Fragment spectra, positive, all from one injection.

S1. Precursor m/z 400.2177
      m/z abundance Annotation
 279.1422     0.365
 260.0798     0.540
 232.0856     0.308
 158.1181     0.298 C8H16NO2+
 147.0656     0.313 C6H11O4+
 133.0860     0.426
 103.0390     1.000 C4H7O3+
  89.0598     0.871 C4H9O2+
  73.0287     0.539 C3H5O2+
  70.0655     0.512
Annotation?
Ion formula probably C16H34NO10+. Retention 1.7 min.

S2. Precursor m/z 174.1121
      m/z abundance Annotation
 156.1020     1.000 C8H14NO2+ loss of H2O
 146.0597     0.155
 146.0414     0.170
 132.1019     0.179 C6H14NO2+ loss of C2H2O
 128.1069     0.154 C7H14NO+ loss of CH2O2
  90.0549     0.208 C3H8NO2+ loss of C5H8O
  86.0965     0.894 C5H12N+ loss of C3H4O3
  84.9598     0.313
  57.0704     0.155   C4H9+
  56.9652     0.316
Annotation?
Composition C8H16NO3+; not identified further. A better scan would help confirm this. Retention 1.5 min.
Ranked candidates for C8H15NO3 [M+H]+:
swainsonine, OC1CN2CCCC(O)C2C1O: 6%
N-acetyl-d-norleucine, CCCCC(NC(C)=O)C(=O)O: 4%
N-Acetyl-allo-isoleucine, CCC(C)C(NC(C)=O)C(=O)O: 3%
other: 87%

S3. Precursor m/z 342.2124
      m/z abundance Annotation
 297.1537     0.697 C12H25O8+ loss of C2H7N
 269.1591     0.131 C11H25O7+ loss of C3H7NO
 251.1487     0.146 C11H23O6+ loss of C3H9NO2
 177.1122     0.215 C8H17O4+
 175.0963     0.138 C8H15O4+
 133.0859     0.402
 131.0703     0.239 C6H11O3+
 103.0389     1.000 C4H7O3+
  89.0597     0.657 C4H9O2+
  87.0441     0.245 C4H7O2+
What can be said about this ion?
[M+NH4]+ of C14H28O8; a weak lead is CCOC(=O)COCCOCCOCCOCCOCCO or something close to it. Retention 1.2 min.
Ranked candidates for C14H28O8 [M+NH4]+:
CCOC(=O)COCCOCCOCCOCCOCCO: 42%
other: 58%

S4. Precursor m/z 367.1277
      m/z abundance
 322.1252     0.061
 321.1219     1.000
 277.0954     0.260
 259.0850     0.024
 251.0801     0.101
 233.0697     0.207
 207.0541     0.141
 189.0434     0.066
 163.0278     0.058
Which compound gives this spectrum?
Neutral losses: CH2O2 to 321.1219. Formula candidates: C12H23N4O7S+ (94% of fragment height). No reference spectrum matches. Retention 1.6 min.

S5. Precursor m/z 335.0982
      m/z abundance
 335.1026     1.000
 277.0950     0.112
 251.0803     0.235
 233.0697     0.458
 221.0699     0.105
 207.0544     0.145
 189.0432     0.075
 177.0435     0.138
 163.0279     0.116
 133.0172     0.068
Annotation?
Reads as metal adduct ion. Retention 1.4 min.

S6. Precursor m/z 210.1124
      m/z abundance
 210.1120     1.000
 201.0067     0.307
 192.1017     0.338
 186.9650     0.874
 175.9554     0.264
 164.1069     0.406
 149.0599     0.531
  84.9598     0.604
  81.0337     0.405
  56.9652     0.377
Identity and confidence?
Composition C11H16NO3+; not identified further. A better scan would help confirm this. Retention 1.7 min.

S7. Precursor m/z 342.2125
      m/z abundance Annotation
 297.1539     0.616 C12H25O8+ loss of C2H7N
 204.9332     0.153
 177.1122     0.185 C8H17O4+
 175.0965     0.142 C8H15O4+
 133.0859     0.374
 131.0703     0.233 C6H11O3+
 113.0598     0.146 C6H9O2+
 103.0390     1.000 C4H7O3+
  89.0598     0.626 C4H9O2+
  87.0441     0.281 C4H7O2+
What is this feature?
[M+NH4]+ of C14H28O8; a weak lead is CCOC(=O)COCCOCCOCCOCCOCCO or something close to it. Retention 1.7 min.
Ranked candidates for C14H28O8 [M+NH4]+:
CCOC(=O)COCCOCCOCCOCCOCCO: 42%
other: 58%

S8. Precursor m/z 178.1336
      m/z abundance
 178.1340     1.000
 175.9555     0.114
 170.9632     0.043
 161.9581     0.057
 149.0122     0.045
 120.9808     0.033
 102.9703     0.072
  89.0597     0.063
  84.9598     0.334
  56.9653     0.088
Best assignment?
Ion formula probably C10H16N3+. This spectrum alone may not be enough to confirm it. Retention 1.3 min.

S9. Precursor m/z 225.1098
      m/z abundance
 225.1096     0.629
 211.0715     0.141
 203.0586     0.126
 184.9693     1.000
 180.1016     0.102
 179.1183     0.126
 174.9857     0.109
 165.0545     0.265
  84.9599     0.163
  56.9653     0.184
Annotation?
Ion formula probably C10H18NaO4+. This spectrum alone may not be enough to confirm it. Some main peaks are unassigned, so the spectrum may be mixed. Retention 1.7 min.

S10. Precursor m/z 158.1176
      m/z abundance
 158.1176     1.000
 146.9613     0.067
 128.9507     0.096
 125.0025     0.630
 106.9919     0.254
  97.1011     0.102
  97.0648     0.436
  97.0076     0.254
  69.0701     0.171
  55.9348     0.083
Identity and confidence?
Composition C8H16NO2+; not identified further. A better scan would help confirm this. Retention 1.7 min.

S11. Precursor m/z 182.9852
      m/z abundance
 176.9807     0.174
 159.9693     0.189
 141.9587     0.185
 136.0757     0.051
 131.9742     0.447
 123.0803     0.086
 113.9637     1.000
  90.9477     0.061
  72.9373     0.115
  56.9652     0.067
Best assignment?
Reads as inorganic or metal-containing ion. Retention 1.7 min.

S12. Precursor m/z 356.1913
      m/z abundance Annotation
 356.1892     0.122 C14H30NO9+ precursor
 265.1281     0.250 C11H21O7+ loss of C3H9NO2
 191.0916     0.089 C8H15O5+
 147.0651     0.117 C6H11O4+
 133.0860     0.103
 103.0753     0.160 C5H11O2+
 103.0390     1.000 C4H7O3+
  89.0597     0.196 C4H9O2+
  87.0442     0.146 C4H7O2+
  59.0496     0.095  C3H7O+
What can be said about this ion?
Ion formula probably C14H30NO9+. Retention 1.7 min.
Ranked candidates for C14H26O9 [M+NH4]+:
CCOC(=O)COCCOCCOCCOCCOCC(=O)O: 11%
other: 89%

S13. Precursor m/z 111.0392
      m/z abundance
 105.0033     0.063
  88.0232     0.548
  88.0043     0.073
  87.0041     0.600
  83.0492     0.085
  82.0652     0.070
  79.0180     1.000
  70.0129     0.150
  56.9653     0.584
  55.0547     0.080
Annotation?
No formula scored well. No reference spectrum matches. Retention 1.4 min.

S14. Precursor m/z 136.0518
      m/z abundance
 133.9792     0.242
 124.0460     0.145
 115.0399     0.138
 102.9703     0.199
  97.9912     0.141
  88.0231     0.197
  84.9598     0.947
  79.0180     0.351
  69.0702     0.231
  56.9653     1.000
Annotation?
By mass alone: 79.0180 C5H3O+, 69.0702 C5H9+. No formula scored well. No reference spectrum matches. Retention 1.3 min.

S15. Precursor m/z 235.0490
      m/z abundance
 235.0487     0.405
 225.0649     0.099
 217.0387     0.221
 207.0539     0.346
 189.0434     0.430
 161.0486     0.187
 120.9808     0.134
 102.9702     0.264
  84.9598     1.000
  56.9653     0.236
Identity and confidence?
Likely calcium adduct ion: CaC7H15O6+. Retention 1.7 min.

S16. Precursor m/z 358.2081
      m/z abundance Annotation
 297.1534     0.265 C12H25O8+ loss of C2H7NO
 177.1123     0.164 C8H17O4+
 133.0860     0.439
 131.0703     0.227 C6H11O3+
 116.0706     0.335 C5H10NO2+
 103.0390     1.000 C4H7O3+
  89.0598     0.768 C4H9O2+
  87.0441     0.344 C4H7O2+
  86.0965     0.139 C5H12N+
  70.0655     0.210  C4H8N+
Identity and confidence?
Ion formula probably C14H32NO9+. Another ion of the same compound would help confirm this. Retention 1.6 min.

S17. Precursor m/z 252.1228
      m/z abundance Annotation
 252.1225     0.288 C13H18NO4+ precursor
 234.9518     0.693
 207.0874     0.204
 206.1176     1.000 C12H16NO2+ loss of CH2O2
 191.9411     0.203
 189.0436     0.166
 132.0808     0.509 C9H10N+
  89.0598     0.271 C4H9O2+
  87.0441     0.190 C4H7O2+
  56.9652     0.236
Which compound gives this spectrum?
Likely formula C13H17NO4 ([M+H]+, ion C13H18NO4+). Class: Carboxylic acids and derivatives. A better scan would help confirm this. Retention 1.7 min.

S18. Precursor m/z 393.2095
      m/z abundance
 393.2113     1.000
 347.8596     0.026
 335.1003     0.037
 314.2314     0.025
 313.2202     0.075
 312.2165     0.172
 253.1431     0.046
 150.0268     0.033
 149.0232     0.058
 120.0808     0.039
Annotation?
By mass alone: 120.0808 C8H10N+. No formula scored well. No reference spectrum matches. Retention 1.7 min.

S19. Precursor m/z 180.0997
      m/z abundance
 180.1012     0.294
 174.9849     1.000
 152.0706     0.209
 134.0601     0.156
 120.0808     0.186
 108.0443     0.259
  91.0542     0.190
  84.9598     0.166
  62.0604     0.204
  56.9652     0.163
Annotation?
By mass alone: 62.0604 C2H8NO+. No formula scored well. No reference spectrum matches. Retention 1.7 min.

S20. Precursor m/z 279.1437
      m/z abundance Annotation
 204.0439     0.110
 137.0457     0.083
 133.0859     0.137
 131.0704     0.233 C6H11O3+
 114.0665     0.090
 103.0390     1.000 C4H7O3+
  89.0597     0.488 C4H9O2+
  87.0441     0.481 C4H7O2+
  59.0496     0.093  C3H7O+
  56.9652     0.078
Identity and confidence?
Ion formula probably C12H23O7+. A better scan would help confirm this. Retention 1.6 min.
Ranked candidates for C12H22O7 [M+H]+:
1,4,7,10,13,16-hexaoxacyclooctadecan-2-one, O=C1COCCOCCOCCOCCOCCO1: 26%
other: 74%

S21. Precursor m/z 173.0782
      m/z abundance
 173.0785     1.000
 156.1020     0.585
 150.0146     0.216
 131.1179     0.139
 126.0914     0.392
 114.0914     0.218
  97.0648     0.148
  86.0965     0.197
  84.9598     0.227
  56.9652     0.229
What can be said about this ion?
No formula scored well. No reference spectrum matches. Retention 1.3 min.

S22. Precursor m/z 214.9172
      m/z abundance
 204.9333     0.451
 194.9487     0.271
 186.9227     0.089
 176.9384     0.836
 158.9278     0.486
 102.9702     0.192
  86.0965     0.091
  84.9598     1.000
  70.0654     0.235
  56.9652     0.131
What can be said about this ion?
Reads as inorganic or metal-containing ion. Retention 1.3 min.

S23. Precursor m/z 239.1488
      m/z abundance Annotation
 239.1483     0.043 C10H23O6+ precursor
 235.0490     0.126
 234.9615     0.037
 217.0386     0.423
 199.0278     0.153
 133.0859     0.357
 107.0703     0.029
  89.0598     1.000 C4H9O2+
  84.9598     0.080
  56.9652     0.061
What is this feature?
[M+H]+ of C10H22O6; probably pentaethylene glycol, OCCOCCOCCOCCOCCO or a near isomer. Retention 1.5 min.
Ranked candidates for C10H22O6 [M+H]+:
pentaethylene glycol, OCCOCCOCCOCCOCCO: 47%
other: 53%

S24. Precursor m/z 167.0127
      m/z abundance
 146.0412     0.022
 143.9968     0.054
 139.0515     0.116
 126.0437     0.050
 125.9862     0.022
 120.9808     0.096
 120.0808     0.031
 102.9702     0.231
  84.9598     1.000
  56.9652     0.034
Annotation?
Reads as inorganic or metal-containing ion. Retention 1.4 min.

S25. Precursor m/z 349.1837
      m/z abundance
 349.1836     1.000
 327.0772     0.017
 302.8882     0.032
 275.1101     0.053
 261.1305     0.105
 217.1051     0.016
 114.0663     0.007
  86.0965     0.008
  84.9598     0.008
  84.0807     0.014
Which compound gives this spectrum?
By mass alone: 86.0965 C5H12N+, 84.0807 C5H10N+. No formula scored well. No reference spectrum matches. Retention 1.4 min.

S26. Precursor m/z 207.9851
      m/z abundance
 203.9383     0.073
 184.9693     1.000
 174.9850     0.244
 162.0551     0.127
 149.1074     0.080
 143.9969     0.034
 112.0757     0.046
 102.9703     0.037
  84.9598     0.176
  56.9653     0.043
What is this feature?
Reads as inorganic or metal-containing ion. A better scan would help confirm this. Retention 1.4 min.

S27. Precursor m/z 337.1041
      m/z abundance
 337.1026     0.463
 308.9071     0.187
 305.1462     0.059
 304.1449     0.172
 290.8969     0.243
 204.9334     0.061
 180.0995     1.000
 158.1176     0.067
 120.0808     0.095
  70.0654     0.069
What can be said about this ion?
By mass alone: 120.0808 C8H10N+, 70.0654 C4H8N+. No formula scored well. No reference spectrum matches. Retention 1.7 min.

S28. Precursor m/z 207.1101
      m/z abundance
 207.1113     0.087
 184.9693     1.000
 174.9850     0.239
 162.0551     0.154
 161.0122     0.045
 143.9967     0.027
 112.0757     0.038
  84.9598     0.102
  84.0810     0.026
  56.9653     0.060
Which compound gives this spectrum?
Ion formula probably C9H16N2NaO2+. Another ion of the same compound would help confirm this. Some main peaks are unassigned, so the spectrum may be mixed. Retention 1.5 min.

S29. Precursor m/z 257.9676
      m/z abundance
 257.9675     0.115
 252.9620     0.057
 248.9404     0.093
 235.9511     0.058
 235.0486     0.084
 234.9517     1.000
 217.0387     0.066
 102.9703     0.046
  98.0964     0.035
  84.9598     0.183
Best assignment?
Reads as inorganic or metal-containing ion. Retention 1.6 min.

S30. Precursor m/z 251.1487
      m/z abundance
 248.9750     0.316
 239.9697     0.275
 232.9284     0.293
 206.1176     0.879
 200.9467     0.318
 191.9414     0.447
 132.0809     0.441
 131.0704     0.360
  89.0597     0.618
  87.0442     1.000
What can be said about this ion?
Likely formula C11H22O6 ([M+H]+, ion C11H23O6+). Some main peaks are unassigned, so the spectrum may be mixed. Retention 1.6 min.

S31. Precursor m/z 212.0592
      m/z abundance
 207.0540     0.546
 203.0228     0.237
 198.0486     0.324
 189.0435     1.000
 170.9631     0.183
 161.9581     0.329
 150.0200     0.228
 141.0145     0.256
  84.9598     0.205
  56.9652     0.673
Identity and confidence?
No formula scored well. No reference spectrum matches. Retention 1.7 min.

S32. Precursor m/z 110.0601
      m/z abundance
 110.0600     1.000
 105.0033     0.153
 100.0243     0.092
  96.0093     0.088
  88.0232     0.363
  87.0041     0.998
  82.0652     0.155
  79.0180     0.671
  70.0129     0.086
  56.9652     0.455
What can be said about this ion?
Composition C6H8NO+; not identified further. Possibly formed in the source. Some main peaks are unassigned, so the spectrum may be mixed. Retention 1.7 min.

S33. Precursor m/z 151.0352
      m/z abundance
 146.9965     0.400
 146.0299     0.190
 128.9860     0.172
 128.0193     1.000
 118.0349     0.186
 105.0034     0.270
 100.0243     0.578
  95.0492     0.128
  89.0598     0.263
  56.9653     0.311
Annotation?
Likely magnesium adduct ion: MgC5H7N2O2+. A better scan would help confirm this. Retention 1.6 min.

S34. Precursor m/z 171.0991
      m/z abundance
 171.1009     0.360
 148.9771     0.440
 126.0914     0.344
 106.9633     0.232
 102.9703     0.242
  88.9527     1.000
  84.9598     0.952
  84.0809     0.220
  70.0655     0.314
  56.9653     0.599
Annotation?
By mass alone: 126.0914 C7H12NO+. No formula scored well. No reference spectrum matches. Retention 1.4 min.

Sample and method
Source: Homo sapiens
Acquired on: Q Exactive
Study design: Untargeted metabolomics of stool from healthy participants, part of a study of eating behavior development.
Method: C18 RP-UHPLC, Q Exactive, positive mode
Clinical group: healthy
Extract: ethanol-water (9:1)
Material: stool
Dataset: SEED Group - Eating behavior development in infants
